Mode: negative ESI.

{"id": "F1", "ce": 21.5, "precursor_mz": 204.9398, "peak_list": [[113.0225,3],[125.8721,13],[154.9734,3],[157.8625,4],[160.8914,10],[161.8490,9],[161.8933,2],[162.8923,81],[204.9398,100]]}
Reads as inorganic or metal-containing ion. Confidence 0.80. tR 36.9 min.

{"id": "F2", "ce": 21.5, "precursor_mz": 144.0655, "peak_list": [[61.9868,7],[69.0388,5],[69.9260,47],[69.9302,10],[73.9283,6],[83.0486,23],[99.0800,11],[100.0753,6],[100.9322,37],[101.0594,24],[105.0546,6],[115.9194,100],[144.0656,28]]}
Reads as inorganic or metal-containing ion. Confidence 0.80. tR 36.8 min.

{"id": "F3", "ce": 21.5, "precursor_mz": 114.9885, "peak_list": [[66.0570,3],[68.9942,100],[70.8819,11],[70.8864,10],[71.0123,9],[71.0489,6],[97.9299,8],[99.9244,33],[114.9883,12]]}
Reads as inorganic or metal-containing ion. A better scan would help confirm this. Confidence 0.78. tR 36.8 min.

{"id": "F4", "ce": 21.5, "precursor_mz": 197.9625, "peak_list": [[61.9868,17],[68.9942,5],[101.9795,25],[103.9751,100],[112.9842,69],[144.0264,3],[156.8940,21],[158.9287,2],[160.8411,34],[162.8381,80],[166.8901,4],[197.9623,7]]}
Reads as inorganic or metal-containing ion. Confidence 0.80. The spectrum may be mixed. tR 36.9 min.

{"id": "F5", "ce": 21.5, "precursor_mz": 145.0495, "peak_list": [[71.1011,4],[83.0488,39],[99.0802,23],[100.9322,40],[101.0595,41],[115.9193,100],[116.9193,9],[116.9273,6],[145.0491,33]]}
Reads as inorganic or metal-containing ion. A better scan would help confirm this. Confidence 0.78. The spectrum may be mixed. tR 36.9 min.

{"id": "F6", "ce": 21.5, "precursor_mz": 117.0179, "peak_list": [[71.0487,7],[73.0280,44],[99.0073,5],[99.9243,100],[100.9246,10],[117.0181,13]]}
Reads as inorganic or metal-containing ion. Confidence 0.80. The spectrum may be mixed. tR 36.8 min.

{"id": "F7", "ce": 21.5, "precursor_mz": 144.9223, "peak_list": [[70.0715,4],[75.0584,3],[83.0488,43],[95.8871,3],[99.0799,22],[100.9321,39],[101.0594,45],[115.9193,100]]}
Reads as inorganic or metal-containing ion. Confidence 0.80. tR 36.9 min.

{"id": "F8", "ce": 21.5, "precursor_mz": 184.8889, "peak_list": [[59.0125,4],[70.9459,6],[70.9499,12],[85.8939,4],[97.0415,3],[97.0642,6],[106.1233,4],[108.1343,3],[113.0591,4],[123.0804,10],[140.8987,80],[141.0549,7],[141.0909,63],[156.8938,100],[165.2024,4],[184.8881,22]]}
Neutral losses: CO to 156.8938, CO2 to 140.8987. No confident formula. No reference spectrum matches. The spectrum may be mixed. tR 36.9 min.

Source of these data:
Species: Solanum lycopersicum
MS platform: Thermo Q Exactive Plus Orbitrap
Treatment: hypoxia (48 h waterlogging)
Material: roots
Method: C30 reversed phase, negative mode
Strain: Moneymaker
Extract: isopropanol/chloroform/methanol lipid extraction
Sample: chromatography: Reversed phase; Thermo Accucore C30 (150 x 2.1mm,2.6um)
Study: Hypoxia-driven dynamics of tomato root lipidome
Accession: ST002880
